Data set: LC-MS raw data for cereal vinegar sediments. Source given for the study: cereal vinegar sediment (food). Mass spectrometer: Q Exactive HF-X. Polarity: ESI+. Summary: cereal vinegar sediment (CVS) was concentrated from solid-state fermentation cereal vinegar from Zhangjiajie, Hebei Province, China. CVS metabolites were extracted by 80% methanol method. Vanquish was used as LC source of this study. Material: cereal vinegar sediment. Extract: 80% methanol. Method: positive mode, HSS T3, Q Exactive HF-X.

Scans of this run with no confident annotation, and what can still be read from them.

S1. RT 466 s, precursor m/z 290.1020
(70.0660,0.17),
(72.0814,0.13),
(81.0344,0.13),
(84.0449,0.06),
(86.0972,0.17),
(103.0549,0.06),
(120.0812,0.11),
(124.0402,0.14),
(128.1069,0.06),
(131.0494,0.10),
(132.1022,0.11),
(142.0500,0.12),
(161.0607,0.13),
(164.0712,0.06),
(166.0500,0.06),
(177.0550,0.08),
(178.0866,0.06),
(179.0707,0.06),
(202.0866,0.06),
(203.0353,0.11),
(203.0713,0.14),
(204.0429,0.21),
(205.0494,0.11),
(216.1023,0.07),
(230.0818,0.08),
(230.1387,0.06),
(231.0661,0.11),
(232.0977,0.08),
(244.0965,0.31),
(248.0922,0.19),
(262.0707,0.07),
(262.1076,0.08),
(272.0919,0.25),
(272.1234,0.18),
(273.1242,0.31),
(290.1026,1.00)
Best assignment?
Ion formula C15H16NO5+; adduct and structure open. (p = 0.99).
Peak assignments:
  290.1026 = precursor
  262.1076 = C14H16NO4+
  248.0922 = C13H14NO4+
  232.0977 = C13H14NO3+
  231.0661 = C13H11O4+
  230.0818 = C13H12NO3+
  216.1023 = C13H14NO2+
  204.0429 = C11H8O4+•
  203.0713 = C12H11O3+
  203.0353 = C11H7O4+
  202.0866 = C12H12NO2+
  179.0707 = C10H11O3+
  178.0866 = C10H12NO2+
  177.0550 = C10H9O3+
  166.0500 = C8H8NO3+
  164.0712 = C9H10NO2+
  161.0607 = C10H9O2+
  142.0500 = C6H8NO3+
  131.0494 = C9H7O+
  124.0402 = C6H6NO2+
  120.0812 = C8H10N+
  103.0549 = C8H7+
  84.0449 = C4H6NO+
  81.0344 = C5H5O+
  72.0814 = C4H10N+
  70.0660 = C4H8N+

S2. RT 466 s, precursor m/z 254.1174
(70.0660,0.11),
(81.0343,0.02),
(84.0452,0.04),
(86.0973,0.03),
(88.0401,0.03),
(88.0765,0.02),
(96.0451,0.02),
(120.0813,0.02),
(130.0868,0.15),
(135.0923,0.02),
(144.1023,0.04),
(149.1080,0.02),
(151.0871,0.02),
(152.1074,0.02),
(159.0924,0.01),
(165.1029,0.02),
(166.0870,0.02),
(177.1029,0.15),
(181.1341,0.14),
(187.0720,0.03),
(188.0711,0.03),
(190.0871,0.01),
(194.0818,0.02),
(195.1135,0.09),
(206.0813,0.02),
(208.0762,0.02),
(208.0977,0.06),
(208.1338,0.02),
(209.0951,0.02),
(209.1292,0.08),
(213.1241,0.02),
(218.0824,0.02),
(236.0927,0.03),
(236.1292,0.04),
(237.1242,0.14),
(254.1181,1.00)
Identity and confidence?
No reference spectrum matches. No confident formula. Mass differences fit C2H6O to 208.0762. Fragments with one fitting formula: 159.0924 C10H11N2+, 152.1074 C9H14NO+, 149.1080 C9H13N2+, 144.1023 C7H14NO2+, 135.0923 C8H11N2+, 130.0868 C6H12NO2+, 120.0813 C8H10N+, 96.0451 C5H6NO+, 88.0765 C4H10NO+, 88.0401 C3H6NO2+, 86.0973 C5H12N+, 84.0452 C4H6NO+, 81.0343 C5H5O+, 70.0660 C4H8N+.

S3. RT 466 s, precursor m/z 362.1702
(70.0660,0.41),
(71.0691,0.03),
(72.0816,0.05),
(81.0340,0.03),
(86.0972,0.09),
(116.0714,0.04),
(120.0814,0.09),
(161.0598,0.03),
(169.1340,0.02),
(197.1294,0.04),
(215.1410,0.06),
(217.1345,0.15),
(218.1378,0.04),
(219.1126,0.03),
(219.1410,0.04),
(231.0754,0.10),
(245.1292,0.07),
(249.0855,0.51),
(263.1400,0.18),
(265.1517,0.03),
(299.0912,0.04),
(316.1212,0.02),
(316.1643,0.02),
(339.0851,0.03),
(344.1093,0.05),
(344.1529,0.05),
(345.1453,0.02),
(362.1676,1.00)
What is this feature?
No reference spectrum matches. No confident formula. Fragments with one fitting formula: 120.0814 C8H10N+, 116.0714 C5H10NO2+, 86.0972 C5H12N+, 81.0340 C5H5O+, 72.0816 C4H10N+, 70.0660 C4H8N+.

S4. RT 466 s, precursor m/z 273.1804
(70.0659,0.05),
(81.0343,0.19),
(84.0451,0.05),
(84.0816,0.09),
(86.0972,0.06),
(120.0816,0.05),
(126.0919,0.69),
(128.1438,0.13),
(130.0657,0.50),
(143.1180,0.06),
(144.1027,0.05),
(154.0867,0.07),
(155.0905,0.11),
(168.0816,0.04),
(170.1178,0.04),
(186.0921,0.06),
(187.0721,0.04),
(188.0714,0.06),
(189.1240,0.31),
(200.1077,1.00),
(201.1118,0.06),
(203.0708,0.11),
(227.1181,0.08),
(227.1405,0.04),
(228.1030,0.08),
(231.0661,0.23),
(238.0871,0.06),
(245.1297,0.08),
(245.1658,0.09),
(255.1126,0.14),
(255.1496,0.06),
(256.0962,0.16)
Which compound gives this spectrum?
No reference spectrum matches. Ranked ion formulas (unconfirmed): C13H25N2O4+ (score 0.21, explains 48%). Fragments with one fitting formula: 154.0867 C8H12NO2+, 128.1438 C8H18N+, 126.0919 C7H12NO+, 86.0972 C5H12N+, 84.0816 C5H10N+, 84.0451 C4H6NO+, 81.0343 C5H5O+, 70.0659 C4H8N+.

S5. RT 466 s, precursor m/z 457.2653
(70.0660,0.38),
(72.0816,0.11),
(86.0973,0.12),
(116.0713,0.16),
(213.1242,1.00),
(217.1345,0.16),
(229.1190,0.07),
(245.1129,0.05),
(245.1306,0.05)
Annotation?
Tentative composition C21H37N4O7+. (p = 0.84).
Peak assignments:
  245.1306 = C14H17N2O2+
  229.1190 = C10H17N2O4+
  217.1345 = C13H17N2O+
  213.1242 = C10H17N2O3+
  116.0713 = C5H10NO2+
  86.0973 = C5H12N+
  72.0816 = C4H10N+
  70.0660 = C4H8N+

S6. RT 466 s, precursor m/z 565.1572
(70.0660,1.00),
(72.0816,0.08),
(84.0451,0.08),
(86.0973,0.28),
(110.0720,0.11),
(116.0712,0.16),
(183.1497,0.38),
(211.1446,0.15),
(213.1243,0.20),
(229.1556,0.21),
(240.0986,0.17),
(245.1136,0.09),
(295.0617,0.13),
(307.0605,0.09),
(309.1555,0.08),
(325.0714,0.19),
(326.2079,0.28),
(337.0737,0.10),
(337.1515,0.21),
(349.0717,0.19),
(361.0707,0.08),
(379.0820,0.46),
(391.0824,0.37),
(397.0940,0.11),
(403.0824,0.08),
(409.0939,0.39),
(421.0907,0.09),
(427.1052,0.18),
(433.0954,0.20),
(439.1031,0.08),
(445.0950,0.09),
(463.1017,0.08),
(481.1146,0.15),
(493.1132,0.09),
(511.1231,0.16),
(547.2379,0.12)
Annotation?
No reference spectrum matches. No confident formula. Fragments with one fitting formula: 116.0712 C5H10NO2+, 110.0720 C5H8N3+, 86.0973 C5H12N+, 84.0451 C4H6NO+, 72.0816 C4H10N+, 70.0660 C4H8N+.

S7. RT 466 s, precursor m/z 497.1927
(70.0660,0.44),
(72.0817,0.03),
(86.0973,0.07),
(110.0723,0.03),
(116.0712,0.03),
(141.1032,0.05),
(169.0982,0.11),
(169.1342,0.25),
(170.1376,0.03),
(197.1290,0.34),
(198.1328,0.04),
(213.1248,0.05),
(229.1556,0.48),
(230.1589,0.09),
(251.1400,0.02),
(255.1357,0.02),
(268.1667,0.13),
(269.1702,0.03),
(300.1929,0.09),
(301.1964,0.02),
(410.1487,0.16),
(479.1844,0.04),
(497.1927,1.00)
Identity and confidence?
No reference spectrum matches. No confident formula. Fragments with one fitting formula: 169.1342 C9H17N2O+, 169.0982 C8H13N2O2+, 141.1032 C7H13N2O+, 116.0712 C5H10NO2+, 86.0973 C5H12N+, 70.0660 C4H8N+.

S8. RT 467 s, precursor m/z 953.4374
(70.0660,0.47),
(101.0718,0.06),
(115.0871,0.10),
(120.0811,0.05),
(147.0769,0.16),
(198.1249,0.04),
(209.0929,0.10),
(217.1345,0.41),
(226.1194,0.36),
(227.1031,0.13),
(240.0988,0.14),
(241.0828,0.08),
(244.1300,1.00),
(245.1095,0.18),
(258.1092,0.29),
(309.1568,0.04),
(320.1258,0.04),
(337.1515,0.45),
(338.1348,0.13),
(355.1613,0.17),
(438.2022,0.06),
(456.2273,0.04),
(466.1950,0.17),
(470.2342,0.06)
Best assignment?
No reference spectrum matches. No confident formula. Fragments with one fitting formula: 147.0769 C5H11N2O3+, 115.0871 C5H11N2O+, 101.0718 C4H9N2O+, 70.0660 C4H8N+.

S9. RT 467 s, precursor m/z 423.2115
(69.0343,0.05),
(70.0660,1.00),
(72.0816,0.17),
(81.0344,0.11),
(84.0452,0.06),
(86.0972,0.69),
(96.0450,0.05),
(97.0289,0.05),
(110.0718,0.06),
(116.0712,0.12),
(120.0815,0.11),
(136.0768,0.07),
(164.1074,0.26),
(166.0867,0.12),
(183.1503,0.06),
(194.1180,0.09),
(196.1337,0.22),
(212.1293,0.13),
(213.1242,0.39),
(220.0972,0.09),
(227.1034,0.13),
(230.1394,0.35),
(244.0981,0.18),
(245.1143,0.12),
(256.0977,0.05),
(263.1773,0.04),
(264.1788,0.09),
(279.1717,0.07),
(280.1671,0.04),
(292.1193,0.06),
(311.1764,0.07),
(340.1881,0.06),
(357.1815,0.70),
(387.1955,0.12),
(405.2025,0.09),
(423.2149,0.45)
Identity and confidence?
Tentative composition C21H31N2O7+. Another ion of the same compound would help confirm this. (p = 0.58).
Peak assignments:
  423.2149 = precursor
  405.2025 = C21H29N2O6+
  357.1815 = C20H25N2O4+
  311.1764 = C19H23N2O2+
  292.1193 = C15H18NO5+
  279.1717 = C15H23N2O3+
  263.1773 = C15H23N2O2+
  245.1143 = C10H17N2O5+
  244.0981 = C14H14NO3+
  230.1394 = C11H20NO4+
  227.1034 = C10H15N2O4+
  220.0972 = C12H14NO3+
  213.1242 = C10H17N2O3+
  212.1293 = C11H18NO3+
  196.1337 = C11H18NO2+
  194.1180 = C11H16NO2+
  183.1503 = C10H19N2O+
  166.0867 = C9H12NO2+
  164.1074 = C10H14NO+
  136.0768 = C8H10NO+
  120.0815 = C8H10N+
  116.0712 = C5H10NO2+
  97.0289 = C5H5O2+
  96.0450 = C5H6NO+
  86.0972 = C5H12N+
  84.0452 = C4H6NO+
  81.0344 = C5H5O+
  72.0816 = C4H10N+
  70.0660 = C4H8N+
  69.0343 = C4H5O+

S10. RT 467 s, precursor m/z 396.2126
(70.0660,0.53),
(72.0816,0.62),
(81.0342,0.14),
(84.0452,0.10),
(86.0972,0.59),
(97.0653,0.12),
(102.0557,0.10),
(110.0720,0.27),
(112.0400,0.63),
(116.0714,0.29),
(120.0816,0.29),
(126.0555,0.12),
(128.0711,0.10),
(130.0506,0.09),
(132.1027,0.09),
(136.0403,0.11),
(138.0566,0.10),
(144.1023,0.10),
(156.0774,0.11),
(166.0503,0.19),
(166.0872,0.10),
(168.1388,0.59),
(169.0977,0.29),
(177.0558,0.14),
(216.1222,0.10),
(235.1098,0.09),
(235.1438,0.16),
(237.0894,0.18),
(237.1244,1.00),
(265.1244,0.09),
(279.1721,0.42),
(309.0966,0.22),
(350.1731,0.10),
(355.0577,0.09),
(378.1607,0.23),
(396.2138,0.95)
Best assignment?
Tentative composition C19H30N3O6+. (p = 0.59).
Peak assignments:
  396.2138 = precursor
  350.1731 = C17H24N3O5+
  279.1721 = C15H23N2O3+
  265.1244 = C18H17O2+
  237.1244 = C12H17N2O3+
  177.0558 = C10H9O3+
  169.0977 = C8H13N2O2+
  168.1388 = C10H18NO+
  166.0872 = C9H12NO2+
  166.0503 = C8H8NO3+
  156.0774 = C6H10N3O2+
  144.1023 = C7H14NO2+
  138.0566 = C7H8NO2+
  136.0403 = C7H6NO2+
  132.1027 = C6H14NO2+
  130.0506 = C5H8NO3+
  128.0711 = C6H10NO2+
  126.0555 = C6H8NO2+
  120.0816 = C8H10N+
  116.0714 = C5H10NO2+
  112.0400 = C5H6NO2+
  110.0720 = C5H8N3+
  102.0557 = C4H8NO2+
  97.0653 = C6H9O+
  86.0972 = C5H12N+
  84.0452 = C4H6NO+
  81.0342 = C5H5O+
  72.0816 = C4H10N+
  70.0660 = C4H8N+

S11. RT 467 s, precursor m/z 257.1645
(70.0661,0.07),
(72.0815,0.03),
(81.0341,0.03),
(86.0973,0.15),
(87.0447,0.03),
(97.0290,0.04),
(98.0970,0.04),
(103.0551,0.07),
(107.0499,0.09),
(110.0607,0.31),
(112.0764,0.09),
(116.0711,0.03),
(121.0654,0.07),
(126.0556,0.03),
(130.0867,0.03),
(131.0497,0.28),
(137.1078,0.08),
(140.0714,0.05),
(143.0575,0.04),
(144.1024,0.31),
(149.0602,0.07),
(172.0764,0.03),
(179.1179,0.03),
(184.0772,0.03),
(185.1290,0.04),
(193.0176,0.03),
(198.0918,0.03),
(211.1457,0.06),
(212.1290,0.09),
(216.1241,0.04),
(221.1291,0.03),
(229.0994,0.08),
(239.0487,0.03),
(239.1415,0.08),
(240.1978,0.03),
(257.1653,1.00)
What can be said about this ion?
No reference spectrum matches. No confident formula. Fragments with one fitting formula: 137.1078 C8H13N2+, 121.0654 C8H9O+, 112.0764 C6H10NO+, 110.0607 C6H8NO+, 107.0499 C7H7O+, 103.0551 C8H7+, 98.0970 C6H12N+, 86.0973 C5H12N+, 81.0341 C5H5O+, 72.0815 C4H10N+.

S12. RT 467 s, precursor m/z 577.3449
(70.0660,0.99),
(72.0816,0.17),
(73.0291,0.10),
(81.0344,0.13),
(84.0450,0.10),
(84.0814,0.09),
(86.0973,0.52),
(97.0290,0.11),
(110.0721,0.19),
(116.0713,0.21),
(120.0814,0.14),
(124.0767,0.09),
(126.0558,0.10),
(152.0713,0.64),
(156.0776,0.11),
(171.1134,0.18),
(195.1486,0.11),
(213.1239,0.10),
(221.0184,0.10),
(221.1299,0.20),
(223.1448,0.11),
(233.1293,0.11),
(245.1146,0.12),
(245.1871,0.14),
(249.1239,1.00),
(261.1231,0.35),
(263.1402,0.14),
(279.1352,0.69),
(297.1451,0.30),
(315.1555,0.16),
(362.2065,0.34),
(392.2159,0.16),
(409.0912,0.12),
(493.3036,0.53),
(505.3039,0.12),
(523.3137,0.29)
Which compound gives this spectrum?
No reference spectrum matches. No confident formula. Fragments with one fitting formula: 171.1134 C8H15N2O2+, 156.0776 C6H10N3O2+, 152.0713 C8H10NO2+, 126.0558 C6H8NO2+, 124.0767 C7H10NO+, 120.0814 C8H10N+, 116.0713 C5H10NO2+, 110.0721 C5H8N3+, 97.0290 C5H5O2+, 86.0973 C5H12N+, 84.0814 C5H10N+, 84.0450 C4H6NO+, 81.0344 C5H5O+, 73.0291 C3H5O2+, 72.0816 C4H10N+, 70.0660 C4H8N+.

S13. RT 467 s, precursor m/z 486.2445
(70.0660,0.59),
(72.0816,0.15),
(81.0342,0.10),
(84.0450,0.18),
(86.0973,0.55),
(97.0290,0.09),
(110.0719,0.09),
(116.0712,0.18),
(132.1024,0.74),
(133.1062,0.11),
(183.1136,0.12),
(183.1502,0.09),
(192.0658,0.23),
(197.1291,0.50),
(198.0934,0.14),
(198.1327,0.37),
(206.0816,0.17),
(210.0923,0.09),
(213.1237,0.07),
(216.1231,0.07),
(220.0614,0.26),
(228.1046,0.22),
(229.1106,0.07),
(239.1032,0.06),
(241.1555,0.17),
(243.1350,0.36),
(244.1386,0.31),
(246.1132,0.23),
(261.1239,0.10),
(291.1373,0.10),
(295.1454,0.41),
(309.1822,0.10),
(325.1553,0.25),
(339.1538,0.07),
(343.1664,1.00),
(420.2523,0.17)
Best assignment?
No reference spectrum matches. No confident formula. Fragments with one fitting formula: 132.1024 C6H14NO2+, 116.0712 C5H10NO2+, 110.0719 C5H8N3+, 97.0290 C5H5O2+, 86.0973 C5H12N+, 84.0450 C4H6NO+, 81.0342 C5H5O+, 72.0816 C4H10N+, 70.0660 C4H8N+.

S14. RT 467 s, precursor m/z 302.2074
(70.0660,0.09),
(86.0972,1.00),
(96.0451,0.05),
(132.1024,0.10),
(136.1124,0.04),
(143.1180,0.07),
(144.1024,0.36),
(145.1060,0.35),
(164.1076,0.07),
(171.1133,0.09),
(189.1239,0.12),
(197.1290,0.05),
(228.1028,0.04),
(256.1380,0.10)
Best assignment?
Tentative composition C14H28N3O4+. (p = 0.54).
Ranked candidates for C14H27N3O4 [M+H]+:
  CC(C)CC(N)C(=O)NCC(=O)NC(CC(C)C)C(=O)O 0.14
  Ile-Gly-Ile, CCC(C)C(N)C(=O)NCC(=O)NC(C(=O)O)C(C)CC 0.08
  Ile-Gly-Leu, CCC(C)C(N)C(=O)NCC(=O)NC(CC(C)C)C(=O)O 0.07
  Leu-Gly-Ile, CCC(C)C(NC(=O)CNC(=O)C(N)CC(C)C)C(=O)O 0.05
  other 0.66
Peak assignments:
  197.1290 = C10H17N2O2+
  189.1239 = C8H17N2O3+
  171.1133 = C8H15N2O2+
  164.1076 = C10H14NO+
  144.1024 = C7H14NO2+
  143.1180 = C7H15N2O+
  136.1124 = C9H14N+
  132.1024 = C6H14NO2+
  96.0451 = C5H6NO+
  86.0972 = C5H12N+
  70.0660 = C4H8N+

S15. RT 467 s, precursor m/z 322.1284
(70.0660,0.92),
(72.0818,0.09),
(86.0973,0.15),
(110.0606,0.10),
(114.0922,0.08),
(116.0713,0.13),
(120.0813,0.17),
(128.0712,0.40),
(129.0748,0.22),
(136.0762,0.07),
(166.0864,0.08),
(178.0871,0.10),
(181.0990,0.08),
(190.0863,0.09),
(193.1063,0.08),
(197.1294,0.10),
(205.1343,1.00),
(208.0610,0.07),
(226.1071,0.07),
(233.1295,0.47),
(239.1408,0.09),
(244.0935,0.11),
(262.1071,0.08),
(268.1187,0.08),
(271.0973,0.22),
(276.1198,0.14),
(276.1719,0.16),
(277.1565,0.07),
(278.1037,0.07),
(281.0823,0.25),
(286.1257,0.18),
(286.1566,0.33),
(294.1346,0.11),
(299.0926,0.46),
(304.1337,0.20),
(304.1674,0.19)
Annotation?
Ion formula C16H20NO6+; adduct and structure open. This scan alone may not settle the call.

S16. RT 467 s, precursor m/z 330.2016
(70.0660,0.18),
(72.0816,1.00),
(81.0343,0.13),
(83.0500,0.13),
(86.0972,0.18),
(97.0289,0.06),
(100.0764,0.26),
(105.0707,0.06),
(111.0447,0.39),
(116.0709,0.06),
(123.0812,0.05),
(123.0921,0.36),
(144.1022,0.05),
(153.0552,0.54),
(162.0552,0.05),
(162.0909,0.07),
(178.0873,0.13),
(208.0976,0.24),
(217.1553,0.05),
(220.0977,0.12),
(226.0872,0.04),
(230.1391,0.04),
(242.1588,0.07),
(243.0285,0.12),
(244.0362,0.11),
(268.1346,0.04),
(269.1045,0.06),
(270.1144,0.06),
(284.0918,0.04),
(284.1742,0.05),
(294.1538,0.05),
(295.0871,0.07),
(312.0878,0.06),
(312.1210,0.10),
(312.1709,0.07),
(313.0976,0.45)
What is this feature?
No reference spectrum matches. No confident formula. Fragments with one fitting formula: 153.0552 C8H9O3+, 144.1022 C7H14NO2+, 123.0921 C7H11N2+, 116.0709 C5H10NO2+, 111.0447 C6H7O2+, 105.0707 C8H9+, 100.0764 C5H10NO+, 97.0289 C5H5O2+, 86.0972 C5H12N+, 83.0500 C5H7O+, 81.0343 C5H5O+, 72.0816 C4H10N+, 70.0660 C4H8N+.
